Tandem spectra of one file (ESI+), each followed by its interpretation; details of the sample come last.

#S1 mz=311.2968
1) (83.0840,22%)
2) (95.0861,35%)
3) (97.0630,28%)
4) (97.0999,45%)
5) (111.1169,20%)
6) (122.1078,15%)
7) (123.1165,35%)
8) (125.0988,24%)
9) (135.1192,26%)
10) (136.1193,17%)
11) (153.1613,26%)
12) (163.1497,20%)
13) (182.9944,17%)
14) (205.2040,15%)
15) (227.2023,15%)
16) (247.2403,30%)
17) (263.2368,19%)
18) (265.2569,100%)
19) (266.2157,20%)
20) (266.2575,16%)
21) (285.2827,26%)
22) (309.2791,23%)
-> Precursor loses C2H6O to 265.2569. By mass alone: 111.1169 C8H15+. No confident formula. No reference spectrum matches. It comes off at 4.3 min.

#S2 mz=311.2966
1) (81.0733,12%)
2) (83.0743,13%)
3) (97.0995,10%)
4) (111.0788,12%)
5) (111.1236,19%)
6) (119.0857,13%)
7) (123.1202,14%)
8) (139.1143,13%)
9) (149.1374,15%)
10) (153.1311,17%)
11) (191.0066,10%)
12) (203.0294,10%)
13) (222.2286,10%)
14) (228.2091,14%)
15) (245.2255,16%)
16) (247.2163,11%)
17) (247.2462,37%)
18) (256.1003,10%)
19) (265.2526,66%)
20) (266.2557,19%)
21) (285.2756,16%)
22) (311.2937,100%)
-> C20H39O2+; most likely C20H38O2 as [M+H]+. No structure assigned. It comes off at 4.3 min.

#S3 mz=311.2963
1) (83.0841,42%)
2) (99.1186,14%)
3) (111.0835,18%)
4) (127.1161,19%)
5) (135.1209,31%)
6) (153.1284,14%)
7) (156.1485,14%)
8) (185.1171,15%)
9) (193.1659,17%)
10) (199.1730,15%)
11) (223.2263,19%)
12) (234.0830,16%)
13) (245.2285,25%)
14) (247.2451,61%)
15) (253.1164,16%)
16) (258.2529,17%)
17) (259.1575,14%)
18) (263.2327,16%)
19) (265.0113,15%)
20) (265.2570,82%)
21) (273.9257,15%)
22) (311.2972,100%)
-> C20H39O2+; most likely C20H38O2 as [M+H]+. No structure assigned. Much of the strong signal is not assigned to this ion. It comes off at 4.3 min.

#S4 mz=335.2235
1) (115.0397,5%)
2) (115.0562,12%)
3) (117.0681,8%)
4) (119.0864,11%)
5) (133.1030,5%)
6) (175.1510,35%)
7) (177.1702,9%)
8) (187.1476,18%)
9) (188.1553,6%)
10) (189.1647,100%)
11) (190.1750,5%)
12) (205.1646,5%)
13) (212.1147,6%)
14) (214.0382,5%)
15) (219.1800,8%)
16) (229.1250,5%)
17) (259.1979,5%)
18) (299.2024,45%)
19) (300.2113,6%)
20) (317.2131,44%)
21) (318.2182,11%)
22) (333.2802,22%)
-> [M+H-H2O]+ of C20H32O5; best candidate, uncertain: PGI2, CCCCCC(O)C=CC1C(O)CC2OC(=CCCCC(=O)O)CC21. (p = 0.66). It comes off at 4.4 min.
Candidates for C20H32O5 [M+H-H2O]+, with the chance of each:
PGI2, CCCCCC(O)C=CC1C(O)CC2OC(=CCCCC(=O)O)CC21, p=66%
something else, p=34%
Fragment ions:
115.0397 = C5H7O3+
115.0562 = C9H7+
119.0864 = C9H11+
133.1030 = C10H13+
175.1510 = C13H19+
187.1476 = C14H19+
189.1647 = C14H21+
299.2024 = C20H27O2+ (loss of 2 H2O)
317.2131 = C20H29O3+ (loss of H2O)

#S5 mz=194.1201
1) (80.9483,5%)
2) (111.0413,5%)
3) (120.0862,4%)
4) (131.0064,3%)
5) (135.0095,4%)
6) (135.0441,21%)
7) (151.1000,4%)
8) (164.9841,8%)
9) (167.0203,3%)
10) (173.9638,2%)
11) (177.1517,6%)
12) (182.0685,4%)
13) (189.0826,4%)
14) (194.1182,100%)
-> Composition C11H16NO2+; not identified further. This scan alone may not settle the call. It comes off at 4.5 min.

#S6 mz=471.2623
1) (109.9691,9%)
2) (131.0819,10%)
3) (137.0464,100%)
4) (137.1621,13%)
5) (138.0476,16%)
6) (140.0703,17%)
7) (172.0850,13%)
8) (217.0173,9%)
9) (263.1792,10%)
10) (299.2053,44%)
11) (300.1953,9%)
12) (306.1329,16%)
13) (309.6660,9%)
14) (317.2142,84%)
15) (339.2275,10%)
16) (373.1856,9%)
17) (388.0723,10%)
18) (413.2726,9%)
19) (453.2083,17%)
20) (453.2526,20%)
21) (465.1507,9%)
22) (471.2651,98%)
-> Precursor loses H2O to 453.2526. Ranked ion formulas (unconfirmed): C25H35N4O5+ (80% of fragment height). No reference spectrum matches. It comes off at 4.6 min.

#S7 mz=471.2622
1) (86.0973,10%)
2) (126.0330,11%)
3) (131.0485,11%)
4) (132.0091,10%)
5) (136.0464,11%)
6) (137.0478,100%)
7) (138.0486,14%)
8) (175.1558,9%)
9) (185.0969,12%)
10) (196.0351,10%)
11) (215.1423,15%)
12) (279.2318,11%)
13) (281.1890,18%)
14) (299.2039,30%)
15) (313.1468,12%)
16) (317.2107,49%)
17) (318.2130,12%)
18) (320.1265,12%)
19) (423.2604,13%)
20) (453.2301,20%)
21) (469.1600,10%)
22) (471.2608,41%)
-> Precursor loses CH4S to 423.2604. By mass alone: 86.0973 C5H12N+. No confident formula. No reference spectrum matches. It comes off at 4.6 min.

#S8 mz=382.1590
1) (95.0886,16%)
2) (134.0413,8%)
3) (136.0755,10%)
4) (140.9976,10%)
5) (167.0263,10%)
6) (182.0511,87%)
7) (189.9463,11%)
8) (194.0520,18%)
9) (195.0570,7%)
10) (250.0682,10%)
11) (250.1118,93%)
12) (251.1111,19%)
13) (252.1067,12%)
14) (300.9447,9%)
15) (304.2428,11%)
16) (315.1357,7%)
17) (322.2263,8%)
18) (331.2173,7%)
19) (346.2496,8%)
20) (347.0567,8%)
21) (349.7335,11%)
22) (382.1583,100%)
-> Ion formula probably C16H24N5O4S+. This scan alone may not settle the call. (p = 0.72). It comes off at 4.6 min.
Candidates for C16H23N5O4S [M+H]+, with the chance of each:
CSc1nc(NCC=C(C)C)c2ncn(C3OC(CO)C(O)C3O)c2n1, p=27%
C=C(C)CCNc1nc(SC)nc2c1ncn2C1OC(CO)C(O)C1O, p=3%
CSc1nc2c(NCC=C(C)C)ncnc2n1C1OC(CO)C(O)C1O, p=3%
something else, p=67%
Fragment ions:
136.0755 = C8H10NO+
250.0682 = C11H12N3O2S+
252.1067 = C13H18NO2S+
382.1583 = C16H24N5O4S+ precursor

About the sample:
Species: Mus musculus
Instrument: maXis
Run details: method: reverse phase C18, ESI positive, maXis Impact HD; material: feces; treatment: high-fat diet; health: obese, CD8KO; strain: C57Bl/6; genotype: Cd8a knockout; time: 6 months; extract: ethanol-water (9:1); antibiotics: none
Data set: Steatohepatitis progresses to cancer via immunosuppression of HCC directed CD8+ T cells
